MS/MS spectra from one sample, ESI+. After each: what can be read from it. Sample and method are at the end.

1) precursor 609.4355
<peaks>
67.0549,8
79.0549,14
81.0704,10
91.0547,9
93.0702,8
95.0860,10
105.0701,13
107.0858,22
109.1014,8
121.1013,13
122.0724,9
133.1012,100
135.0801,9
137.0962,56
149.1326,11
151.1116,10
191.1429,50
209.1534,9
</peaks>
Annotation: Low-mass fragments fit 149.1326 C11H17+, 137.0962 C9H13O+, 133.1012 C10H13+, 121.1013 C9H13+, 109.1014 C8H13+, 107.0858 C8H11+, 105.0701 C8H9+, 95.0860 C7H11+, 93.0702 C7H9+, 91.0547 C7H7+, 81.0704 C6H9+. No confident formula. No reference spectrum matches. Collision energy 27.5.

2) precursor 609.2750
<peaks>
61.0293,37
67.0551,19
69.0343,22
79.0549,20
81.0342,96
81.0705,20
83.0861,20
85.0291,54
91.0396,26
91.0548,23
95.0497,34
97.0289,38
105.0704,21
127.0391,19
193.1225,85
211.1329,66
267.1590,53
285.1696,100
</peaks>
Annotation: C27H45O15+; most likely C27H44O15 as [M+H]+. No structure assigned. Estimated probability 0.86. Collision energy 27.5.
Peak formulas, by exact mass: 61.0293 = C2H5O2+; 67.0551 = C5H7+; 69.0343 = C4H5O+; 79.0549 = C6H7+; 81.0342 = C5H5O+; 81.0705 = C6H9+; 83.0861 = C6H11+; 85.0291 = C4H5O2+; 91.0396 = C3H7O3+; 91.0548 = C7H7+; 95.0497 = C6H7O+; 97.0289 = C5H5O2+; 105.0704 = C8H9+; 127.0391 = C6H7O3+; 193.1225 = C12H17O2+; 211.1329 = C12H19O3+; 267.1590 = C15H23O4+; 285.1696 = C15H25O5+

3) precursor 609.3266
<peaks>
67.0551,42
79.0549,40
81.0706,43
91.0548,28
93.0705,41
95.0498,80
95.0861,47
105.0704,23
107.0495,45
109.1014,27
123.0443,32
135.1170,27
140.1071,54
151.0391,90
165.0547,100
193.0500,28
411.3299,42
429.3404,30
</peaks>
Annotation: Best ion formula, uncertain: C32H49O11+. Estimated probability 0.79. Collision energy 27.5.
Peak formulas, by exact mass: 67.0551 = C5H7+; 79.0549 = C6H7+; 81.0706 = C6H9+; 91.0548 = C7H7+; 93.0705 = C7H9+; 95.0498 = C6H7O+; 95.0861 = C7H11+; 105.0704 = C8H9+; 107.0495 = C7H7O+; 109.1014 = C8H13+; 123.0443 = C7H7O2+; 135.1170 = C10H15+; 151.0391 = C8H7O3+; 165.0547 = C9H9O3+; 193.0500 = C10H9O4+

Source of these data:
Species named by the depositors: Hydrangea macrophylla
MS platform: Q Exactive
Data set: Reference metabolome of Hydrangea macrophylla, several tissues, redundant spectra removed
